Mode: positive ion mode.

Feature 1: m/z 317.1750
<88.076, 8> <102.092, 6> <133.053, 18> <146.115, 7> <153.051, 13> [C6H10NaO3+] <183.066, 11> [C9H11O4+]
<229.110, 7> <234.910, 5> <252.906, 7> <256.264, 41> <257.116, 5> [C14H18NaO3+ (loss of C3H8O)] <281.266, 37>
<282.266, 5> <299.163, 100> [C17H24NaO3+ (loss of H2O)]
Interpretation: Tentative composition C17H26NaO4+. Another ion of the same compound would help confirm this. (p = 0.75). Observed at 13.9 min.

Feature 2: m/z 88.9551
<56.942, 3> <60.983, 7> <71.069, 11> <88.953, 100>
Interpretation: Likely inorganic or metal-containing ion. This scan alone may not settle the call. (p = 0.68). Observed at 13.8 min.

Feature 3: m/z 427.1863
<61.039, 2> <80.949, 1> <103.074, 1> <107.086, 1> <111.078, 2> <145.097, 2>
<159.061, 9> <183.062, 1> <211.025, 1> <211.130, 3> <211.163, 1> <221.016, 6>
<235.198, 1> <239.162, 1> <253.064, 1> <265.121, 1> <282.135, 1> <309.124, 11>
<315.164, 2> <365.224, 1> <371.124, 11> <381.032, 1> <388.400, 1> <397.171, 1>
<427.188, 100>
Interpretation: Losses from the precursor: C4H8 to 371.124. No formula scored well. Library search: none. Observed at 14.4 min.

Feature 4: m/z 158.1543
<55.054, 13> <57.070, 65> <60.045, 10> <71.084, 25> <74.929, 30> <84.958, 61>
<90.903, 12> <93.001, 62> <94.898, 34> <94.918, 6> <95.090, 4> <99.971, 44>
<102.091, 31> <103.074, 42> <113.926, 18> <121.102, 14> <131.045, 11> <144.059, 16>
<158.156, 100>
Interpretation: Losses from the precursor: C4H8 to 102.091. No formula scored well. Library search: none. Observed at 13.9 min.

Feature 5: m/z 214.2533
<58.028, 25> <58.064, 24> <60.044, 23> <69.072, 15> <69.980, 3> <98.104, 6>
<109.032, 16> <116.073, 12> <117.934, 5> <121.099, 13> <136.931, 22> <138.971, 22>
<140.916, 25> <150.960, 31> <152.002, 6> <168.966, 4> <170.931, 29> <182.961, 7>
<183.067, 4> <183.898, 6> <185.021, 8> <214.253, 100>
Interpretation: Tentative composition C14H32N+. Some main peaks are unassigned, so the spectrum may be mixed. Observed at 13.9 min.

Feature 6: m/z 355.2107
<67.055, 9> [C5H7+] <176.991, 8> <197.079, 6> [C8H14NaO4+] <222.908, 6> <281.012, 4> <306.019, 4>
<323.184, 100> [C16H28NaO5+ (loss of CH4O)] <337.196, 15> [C17H30NaO5+ (loss of H2O)]
Interpretation: Tentative composition C17H32NaO6+. This scan alone may not settle the call. (p = 0.72). Observed at 14.2 min.

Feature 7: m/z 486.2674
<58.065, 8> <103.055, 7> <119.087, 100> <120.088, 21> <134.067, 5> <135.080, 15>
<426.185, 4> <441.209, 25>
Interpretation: Losses from the precursor: C2H7N to 441.209. No formula scored well. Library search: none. Observed at 14.4 min.

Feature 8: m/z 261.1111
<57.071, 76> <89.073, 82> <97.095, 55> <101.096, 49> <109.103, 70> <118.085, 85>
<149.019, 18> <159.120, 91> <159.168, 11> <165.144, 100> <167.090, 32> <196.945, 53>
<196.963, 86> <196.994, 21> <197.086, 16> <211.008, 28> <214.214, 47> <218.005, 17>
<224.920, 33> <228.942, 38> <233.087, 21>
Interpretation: No formula scored well. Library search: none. Observed at 14.1 min.

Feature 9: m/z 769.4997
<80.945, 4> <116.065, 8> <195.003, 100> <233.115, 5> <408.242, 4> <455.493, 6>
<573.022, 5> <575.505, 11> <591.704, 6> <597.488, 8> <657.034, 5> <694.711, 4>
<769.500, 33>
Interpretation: Tentative composition C40H75NaO10P+. (p = 0.58). Observed at 14.3 min.

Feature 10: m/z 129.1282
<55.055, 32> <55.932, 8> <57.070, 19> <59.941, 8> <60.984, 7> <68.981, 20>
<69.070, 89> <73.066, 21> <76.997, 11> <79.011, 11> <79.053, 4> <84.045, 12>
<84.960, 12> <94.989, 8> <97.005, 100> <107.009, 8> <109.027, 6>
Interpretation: Likely formula C8H16O ([M+H]+, ion C8H17O+). Some main peaks are unassigned, so the spectrum may be mixed. Observed at 14.3 min.

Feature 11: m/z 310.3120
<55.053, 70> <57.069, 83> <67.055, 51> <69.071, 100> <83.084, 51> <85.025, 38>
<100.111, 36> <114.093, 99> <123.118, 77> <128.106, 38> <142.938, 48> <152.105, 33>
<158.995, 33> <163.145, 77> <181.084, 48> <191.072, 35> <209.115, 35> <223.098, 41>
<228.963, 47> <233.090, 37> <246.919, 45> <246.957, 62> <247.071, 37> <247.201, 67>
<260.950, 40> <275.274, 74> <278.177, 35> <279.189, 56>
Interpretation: Tentative composition C20H40NO+. Some main peaks are unassigned, so the spectrum may be mixed. Observed at 14.1 min.

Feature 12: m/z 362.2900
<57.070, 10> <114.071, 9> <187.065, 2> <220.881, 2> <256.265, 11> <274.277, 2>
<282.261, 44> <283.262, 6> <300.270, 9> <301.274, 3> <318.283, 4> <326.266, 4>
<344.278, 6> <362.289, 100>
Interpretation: Losses from the precursor: H2O to 344.278. No formula scored well. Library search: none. Observed at 13.7 min.

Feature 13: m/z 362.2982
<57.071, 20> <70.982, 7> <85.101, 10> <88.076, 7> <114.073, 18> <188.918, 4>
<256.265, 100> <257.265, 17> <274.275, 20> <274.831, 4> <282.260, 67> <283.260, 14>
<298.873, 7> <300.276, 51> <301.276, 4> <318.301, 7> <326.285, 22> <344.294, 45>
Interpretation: No formula scored well. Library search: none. Observed at 13.8 min.

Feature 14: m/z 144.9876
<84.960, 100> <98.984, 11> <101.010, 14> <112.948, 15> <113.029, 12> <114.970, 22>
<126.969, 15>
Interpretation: Likely inorganic or metal-containing ion. (p = 0.80). Observed at 14.3 min.

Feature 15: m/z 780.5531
<81.069, 6> <83.040, 12> <86.096, 29> [C5H12N+] <95.084, 10> <146.983, 43> <172.204, 6> [C11H26N+]
<177.096, 10> <184.075, 9> <269.069, 6> <301.023, 7> <303.119, 7> <314.277, 7>
<354.981, 9> <415.130, 6> <415.278, 5> <441.502, 6> <468.837, 7> <478.332, 8> [C24H49NO6P+]
<524.305, 8> <551.785, 7> <575.498, 9> <597.488, 64> <598.509, 15> <608.785, 5>
<704.346, 5> <721.478, 53> [C39H71NaO8P+ (loss of C3H9N)] <722.481, 16> <780.552, 100> [precursor]
Interpretation: Probably PC 34:2, C42H80NO8P, as [M+Na]+. (p = 0.90). Observed at 14.1 min.

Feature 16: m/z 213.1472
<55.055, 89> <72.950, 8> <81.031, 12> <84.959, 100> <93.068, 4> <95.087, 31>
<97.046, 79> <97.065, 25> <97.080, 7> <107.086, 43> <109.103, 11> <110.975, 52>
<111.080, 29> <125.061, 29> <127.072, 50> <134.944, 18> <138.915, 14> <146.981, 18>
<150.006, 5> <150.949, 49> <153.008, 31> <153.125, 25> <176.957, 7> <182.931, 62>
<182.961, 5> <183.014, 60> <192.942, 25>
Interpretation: Losses from the precursor: C2H4O2 to 153.125. No formula scored well. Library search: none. Observed at 13.7 min.

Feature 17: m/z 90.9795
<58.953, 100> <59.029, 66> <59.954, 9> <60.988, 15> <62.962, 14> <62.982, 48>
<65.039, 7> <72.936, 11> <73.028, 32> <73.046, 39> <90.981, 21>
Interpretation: Likely inorganic or metal-containing ion. (p = 0.80). Observed at 13.8 min.

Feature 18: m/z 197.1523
<55.055, 59> [C4H7+] <57.070, 100> [C4H9+] <61.038, 16> <67.053, 59> [C5H7+] <71.053, 6> <82.944, 11>
<84.960, 64> <93.067, 20> <95.087, 49> [C7H11+] <97.102, 40> [C7H13+] <107.085, 47> [C8H11+ (loss of C4H10O2)] <109.100, 29> [C8H13+ (loss of C4H8O2)]
<112.086, 8> <113.098, 52> <132.981, 10> <133.010, 6> <139.110, 18> <148.967, 16>
<150.953, 36> <150.969, 7> <161.097, 34> <167.018, 11> <178.910, 26> <178.975, 46>
<179.854, 16>
Interpretation: Tentative composition C12H21O2+. This scan alone may not settle the call. (p = 0.68). Observed at 14.2 min.

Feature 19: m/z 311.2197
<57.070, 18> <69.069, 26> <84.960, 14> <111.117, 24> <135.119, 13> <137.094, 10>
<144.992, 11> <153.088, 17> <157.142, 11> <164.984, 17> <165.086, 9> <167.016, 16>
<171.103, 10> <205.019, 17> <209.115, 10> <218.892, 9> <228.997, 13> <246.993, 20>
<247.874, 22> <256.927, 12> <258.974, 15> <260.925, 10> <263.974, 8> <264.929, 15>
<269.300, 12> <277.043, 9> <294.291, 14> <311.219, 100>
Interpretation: No formula scored well. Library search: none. Observed at 14.2 min.

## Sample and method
Acquired on: 6545 Q-TOF LC/MS
Sample metadata: run type: blank
Dataset: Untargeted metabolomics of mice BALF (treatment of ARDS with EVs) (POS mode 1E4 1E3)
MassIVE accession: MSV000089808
